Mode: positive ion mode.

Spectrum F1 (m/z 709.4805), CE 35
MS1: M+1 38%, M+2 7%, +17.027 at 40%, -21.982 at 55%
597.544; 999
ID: Best ion formula, uncertain: C40H70O8P+. A better scan would help confirm this. Much of the strong signal is not assigned to this ion. It comes off at 38.8 min.

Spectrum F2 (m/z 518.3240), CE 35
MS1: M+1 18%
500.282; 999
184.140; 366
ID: Ion formula C26H49NO7P+; adduct and structure open. A better scan would help confirm this. Much of the strong signal is not assigned to this ion. It comes off at 37.6 min.

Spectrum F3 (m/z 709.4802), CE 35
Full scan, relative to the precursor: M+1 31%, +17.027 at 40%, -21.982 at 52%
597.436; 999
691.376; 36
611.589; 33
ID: Best ion formula, uncertain: C40H70O8P+. A better scan would help confirm this. It comes off at 38.4 min.

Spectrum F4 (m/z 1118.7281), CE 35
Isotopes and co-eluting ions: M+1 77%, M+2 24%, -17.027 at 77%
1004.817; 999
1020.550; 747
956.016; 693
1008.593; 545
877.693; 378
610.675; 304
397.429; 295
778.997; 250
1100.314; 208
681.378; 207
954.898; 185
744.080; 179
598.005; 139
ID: Best ion formula, uncertain: C60H96N9O11+. Another ion of the same compound would help confirm this. Much of the strong signal is not assigned to this ion. It comes off at 38.7 min.

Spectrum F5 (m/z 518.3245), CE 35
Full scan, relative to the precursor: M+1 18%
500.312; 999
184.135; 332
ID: Best ion formula, uncertain: C26H49NO7P+. A better scan would help confirm this. Estimated probability 0.69. It comes off at 37.7 min.
Peaks:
  500.312 C26H47NO6P+
  184.135 C10H18NO2+

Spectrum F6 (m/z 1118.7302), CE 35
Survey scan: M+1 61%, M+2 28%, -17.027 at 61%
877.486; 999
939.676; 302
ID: Best ion formula, uncertain: C60H96N9O11+. Another ion of the same compound would help confirm this. Estimated probability 0.61. It comes off at 39.4 min.
Peaks:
  877.486 C45H65N8O10+

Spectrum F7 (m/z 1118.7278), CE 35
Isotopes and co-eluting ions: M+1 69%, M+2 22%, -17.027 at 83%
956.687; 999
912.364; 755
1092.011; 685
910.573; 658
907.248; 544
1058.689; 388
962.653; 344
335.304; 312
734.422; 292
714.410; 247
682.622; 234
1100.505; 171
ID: Best ion formula, uncertain: C60H96N9O11+. Another ion of the same compound would help confirm this. Estimated probability 0.77. It comes off at 40.2 min.

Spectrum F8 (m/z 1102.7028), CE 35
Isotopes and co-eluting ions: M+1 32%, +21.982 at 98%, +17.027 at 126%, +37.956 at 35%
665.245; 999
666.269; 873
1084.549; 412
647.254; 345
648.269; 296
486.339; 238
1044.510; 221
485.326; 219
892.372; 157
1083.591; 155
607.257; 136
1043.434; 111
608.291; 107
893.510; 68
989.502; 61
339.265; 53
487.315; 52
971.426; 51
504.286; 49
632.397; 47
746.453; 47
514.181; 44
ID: Tentatively Aureobasidin A, CCC(C)C1NC(=O)C2CCCN2C(=O)C(Cc2ccccc2)N(C)C(=O)C(Cc2ccccc2)NC(=O)C(C(C)C)N(C)C(=O)C(C(C)CC)OC(=O)C(C(C)(C)O)N(C)C(=O)C(CC(C)C)NC(=O)C(C(C)C)N(C)C1=O or a related isomer (C60H92N8O11, [M+H]+). The selected precursor is its M+1 isotope peak. Estimated probability 0.52. It comes off at 38.4 min.

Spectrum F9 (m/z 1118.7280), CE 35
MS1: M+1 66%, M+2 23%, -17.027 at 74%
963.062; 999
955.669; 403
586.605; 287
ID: Best ion formula, uncertain: C60H96N9O11+. Another ion of the same compound would help confirm this. Much of the strong signal is not assigned to this ion. It comes off at 39.5 min.

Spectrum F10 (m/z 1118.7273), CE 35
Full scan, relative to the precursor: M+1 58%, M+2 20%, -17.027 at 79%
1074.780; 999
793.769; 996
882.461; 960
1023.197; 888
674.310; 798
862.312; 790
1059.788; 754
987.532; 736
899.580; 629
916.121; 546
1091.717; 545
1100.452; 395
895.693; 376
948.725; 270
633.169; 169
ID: Best ion formula, uncertain: C60H96N9O11+. Another ion of the same compound would help confirm this. Much of the strong signal is not assigned to this ion. It comes off at 41.6 min.

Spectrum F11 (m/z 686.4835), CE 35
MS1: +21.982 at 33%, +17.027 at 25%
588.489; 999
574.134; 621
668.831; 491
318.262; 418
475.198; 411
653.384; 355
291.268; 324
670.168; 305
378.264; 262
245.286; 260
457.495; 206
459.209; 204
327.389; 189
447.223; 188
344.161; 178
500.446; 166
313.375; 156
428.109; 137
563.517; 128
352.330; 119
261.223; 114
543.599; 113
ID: Best ion formula, uncertain: C38H70O8P+. The selected precursor is its M+1 isotope peak. It comes off at 41.6 min.

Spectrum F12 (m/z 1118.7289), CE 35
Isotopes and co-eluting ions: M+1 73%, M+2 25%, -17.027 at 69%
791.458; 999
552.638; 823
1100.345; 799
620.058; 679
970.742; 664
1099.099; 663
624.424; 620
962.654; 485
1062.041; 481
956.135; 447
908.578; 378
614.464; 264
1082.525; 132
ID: Best ion formula, uncertain: C60H96N9O11+. Another ion of the same compound would help confirm this. Much of the strong signal is not assigned to this ion. It comes off at 39.2 min.

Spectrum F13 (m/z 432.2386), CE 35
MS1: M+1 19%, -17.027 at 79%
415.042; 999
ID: Best ion formula, uncertain: C24H34NO6+. A better scan would help confirm this. Much of the strong signal is not assigned to this ion. It comes off at 40.4 min.

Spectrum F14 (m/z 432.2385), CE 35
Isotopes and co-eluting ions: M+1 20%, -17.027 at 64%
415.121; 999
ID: Best ion formula, uncertain: C24H34NO6+. A better scan would help confirm this. Much of the strong signal is not assigned to this ion. It comes off at 40.4 min.

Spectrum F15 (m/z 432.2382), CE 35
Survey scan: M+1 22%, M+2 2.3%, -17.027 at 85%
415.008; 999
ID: Best ion formula, uncertain: C24H34NO6+. A better scan would help confirm this. Much of the strong signal is not assigned to this ion. It comes off at 40.5 min.

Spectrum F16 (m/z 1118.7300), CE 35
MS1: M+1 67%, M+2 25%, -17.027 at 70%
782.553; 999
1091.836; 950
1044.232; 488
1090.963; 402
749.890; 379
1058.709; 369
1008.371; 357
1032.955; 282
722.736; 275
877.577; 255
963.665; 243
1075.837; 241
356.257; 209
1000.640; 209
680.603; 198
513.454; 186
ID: Best ion formula, uncertain: C60H96N9O11+. Another ion of the same compound would help confirm this. Much of the strong signal is not assigned to this ion. It comes off at 40.7 min.

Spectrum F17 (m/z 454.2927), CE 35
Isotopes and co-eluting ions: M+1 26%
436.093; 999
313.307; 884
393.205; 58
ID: Best ion formula, uncertain: C21H45NO7P+. A better scan would help confirm this. Much of the strong signal is not assigned to this ion. It comes off at 41.3 min.

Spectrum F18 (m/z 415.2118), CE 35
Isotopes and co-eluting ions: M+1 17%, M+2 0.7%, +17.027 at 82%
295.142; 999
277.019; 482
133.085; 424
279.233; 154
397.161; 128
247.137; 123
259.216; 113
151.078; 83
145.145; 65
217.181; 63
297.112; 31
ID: Best ion formula, uncertain: C24H31O6+. Another ion of the same compound would help confirm this. Much of the strong signal is not assigned to this ion. It comes off at 40.5 min.

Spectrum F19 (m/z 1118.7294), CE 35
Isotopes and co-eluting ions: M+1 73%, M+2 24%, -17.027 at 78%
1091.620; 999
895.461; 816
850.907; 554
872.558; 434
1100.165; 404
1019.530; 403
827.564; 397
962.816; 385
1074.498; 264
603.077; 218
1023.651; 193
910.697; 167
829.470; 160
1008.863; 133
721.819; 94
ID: Best ion formula, uncertain: C60H96N9O11+. Another ion of the same compound would help confirm this. Much of the strong signal is not assigned to this ion. It comes off at 41.1 min.

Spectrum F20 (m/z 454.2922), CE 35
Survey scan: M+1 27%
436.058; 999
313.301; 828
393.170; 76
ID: Best ion formula, uncertain: C21H45NO7P+. A better scan would help confirm this. Much of the strong signal is not assigned to this ion. It comes off at 41.3 min.

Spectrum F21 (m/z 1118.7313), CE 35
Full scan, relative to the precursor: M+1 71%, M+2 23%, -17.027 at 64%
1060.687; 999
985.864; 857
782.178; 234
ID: Best ion formula, uncertain: C60H96N9O11+. Another ion of the same compound would help confirm this. Much of the strong signal is not assigned to this ion. It comes off at 38.7 min.

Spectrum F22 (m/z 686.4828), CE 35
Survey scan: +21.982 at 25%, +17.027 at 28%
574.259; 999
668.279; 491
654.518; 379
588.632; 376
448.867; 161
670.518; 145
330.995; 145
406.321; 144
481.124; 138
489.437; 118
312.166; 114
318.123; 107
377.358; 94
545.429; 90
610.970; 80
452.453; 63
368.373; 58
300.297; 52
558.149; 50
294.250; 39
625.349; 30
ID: Best ion formula, uncertain: C38H70O8P+. The selected precursor is its M+1 isotope peak. It comes off at 39.7 min.

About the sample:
Species named by the depositors: Brassica oleracea var. capitata
Instrument: LTQ-FT (Thermo Fisher Scientific)
Sample metadata: cultivar: K7-705; organism: Brassica oleracea var. capitata; tissue: leaf
Data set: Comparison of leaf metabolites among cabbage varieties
